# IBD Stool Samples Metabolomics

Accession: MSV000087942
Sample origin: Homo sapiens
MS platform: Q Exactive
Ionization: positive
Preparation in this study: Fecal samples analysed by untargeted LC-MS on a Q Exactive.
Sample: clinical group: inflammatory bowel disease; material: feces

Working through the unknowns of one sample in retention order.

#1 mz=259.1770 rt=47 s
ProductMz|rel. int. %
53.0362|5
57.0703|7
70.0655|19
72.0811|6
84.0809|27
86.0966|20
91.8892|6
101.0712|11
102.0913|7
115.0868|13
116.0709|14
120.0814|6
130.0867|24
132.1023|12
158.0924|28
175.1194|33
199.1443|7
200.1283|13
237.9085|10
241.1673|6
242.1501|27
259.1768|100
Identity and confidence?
Tentatively Arg-C5:0, CCCCC(=O)NC(CCCNC(=N)N)C(=O)O or a related isomer (C11H22N4O3, [M+H]+). The candidate was generated in silico. Class: Carboxylic acids and derivatives.
Ranked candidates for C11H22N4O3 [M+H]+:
Arg-C5:0, CCCCC(=O)NC(CCCNC(=N)N)C(=O)O (in silico), p=52%
CC(C)CC(=O)NC(CCCNC(=N)N)C(=O)O (in silico), p=4%
none of these, p=44%
Peaks:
m/z 57.0703 C4H9+
m/z 70.0655 C4H8N+
m/z 72.0811 C4H10N+
m/z 84.0809 C5H10N+
m/z 86.0966 C5H12N+
m/z 101.0712 C4H9N2O+
m/z 102.0913 C5H12NO+
m/z 115.0868 C5H11N2O+
m/z 116.0709 C5H10NO2+
m/z 120.0814 C8H10N+
m/z 130.0867 C6H12NO2+
m/z 132.1023 C6H14NO2+
m/z 158.0924 C6H12N3O2+
m/z 175.1194 C6H15N4O2+
m/z 199.1443 C10H19N2O2+
m/z 200.1283 C10H18NO3+
m/z 241.1673 C11H21N4O2+
m/z 242.1501 C11H20N3O3+
m/z 259.1768 C11H23N4O3+ precursor

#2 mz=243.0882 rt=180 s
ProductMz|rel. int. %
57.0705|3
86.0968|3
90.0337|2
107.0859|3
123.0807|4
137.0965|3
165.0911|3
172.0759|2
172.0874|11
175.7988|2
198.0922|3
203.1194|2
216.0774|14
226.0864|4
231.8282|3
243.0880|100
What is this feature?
Likely lumichrome, Cc1cc2nc3[nH]c(=O)[nH]c(=O)c3nc2cc1C or a close isomer (C12H10N4O2, [M+H]+). Class: Pteridines and derivatives.
Ranked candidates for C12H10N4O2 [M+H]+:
lumichrome, Cc1cc2nc3[nH]c(=O)[nH]c(=O)c3nc2cc1C, p=39%
Cc1cc(C)c2nc3c(=O)[nH][nH]c(=O)c3nc2c1, p=6%
Cc1nc2cc3c(=O)[nH][nH]c(=O)c3cc2nc1C, p=3%
none of these, p=52%
Peaks:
m/z 90.0337 C6H4N+
m/z 172.0759 C11H10NO+
m/z 172.0874 C10H10N3+
m/z 216.0774 C11H10N3O2+
m/z 226.0864 C12H10N4O+•
m/z 243.0880 C12H11N4O2+ precursor

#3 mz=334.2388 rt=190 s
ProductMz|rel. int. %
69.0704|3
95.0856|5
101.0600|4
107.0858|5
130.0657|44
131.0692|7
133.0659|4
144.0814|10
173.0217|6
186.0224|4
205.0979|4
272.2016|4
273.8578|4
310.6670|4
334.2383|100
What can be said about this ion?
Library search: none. Candidate ion formulas, none certain: C20H32NO3+, score 0.57. If right, neutral C20H31NO3, [M+H]+. Assuming C20H32NO3+: fragment formulas: 272.2016 C18H26NO+, 144.0814 C10H10N+, 133.0659 C9H9O+, 130.0657 C9H8N+, 107.0858 C8H11+, 101.0600 C5H9O2+, 95.0856 C7H11+, 69.0704 C5H9+.

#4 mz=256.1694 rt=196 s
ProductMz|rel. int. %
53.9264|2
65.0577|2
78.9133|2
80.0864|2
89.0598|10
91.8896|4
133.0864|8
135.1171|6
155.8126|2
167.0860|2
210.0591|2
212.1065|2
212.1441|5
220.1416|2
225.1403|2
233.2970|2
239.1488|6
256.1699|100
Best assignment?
Tentative composition C17H22NO+. This scan alone may not settle the call.

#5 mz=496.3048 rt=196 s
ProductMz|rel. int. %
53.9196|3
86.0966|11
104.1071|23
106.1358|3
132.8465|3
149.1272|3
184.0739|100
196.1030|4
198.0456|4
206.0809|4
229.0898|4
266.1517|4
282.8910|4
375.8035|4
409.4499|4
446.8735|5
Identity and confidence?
Likely the lipid PC 15:0 (C23H46NO8P, [M+H]+).
Peaks:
m/z 86.0966 C5H12N+
m/z 104.1071 C5H14NO+
m/z 184.0739 C5H15NO4P+

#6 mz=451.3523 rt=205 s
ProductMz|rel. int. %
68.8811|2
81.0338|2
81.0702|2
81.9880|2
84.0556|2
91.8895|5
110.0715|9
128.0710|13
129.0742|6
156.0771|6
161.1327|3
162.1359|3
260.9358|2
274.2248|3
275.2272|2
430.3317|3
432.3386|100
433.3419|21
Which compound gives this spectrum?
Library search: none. No formula scored well. By mass alone: 156.0771 C6H10N3O2+, 128.0710 C6H10NO2+, 110.0715 C5H8N3+.

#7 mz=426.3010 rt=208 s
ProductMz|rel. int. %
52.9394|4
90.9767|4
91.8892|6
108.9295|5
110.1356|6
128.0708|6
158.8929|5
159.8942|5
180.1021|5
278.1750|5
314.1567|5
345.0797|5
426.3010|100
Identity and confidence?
Tentative composition C27H40NO3+.

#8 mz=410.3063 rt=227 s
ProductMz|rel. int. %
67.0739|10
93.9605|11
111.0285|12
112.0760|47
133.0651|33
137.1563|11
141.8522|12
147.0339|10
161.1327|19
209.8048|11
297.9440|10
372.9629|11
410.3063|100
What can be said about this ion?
Tentative composition C27H40NO2+.
Peaks:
m/z 112.0760 C6H10NO+
m/z 133.0651 C9H9O+
m/z 161.1327 C12H17+
m/z 410.3063 C27H40NO2+ precursor
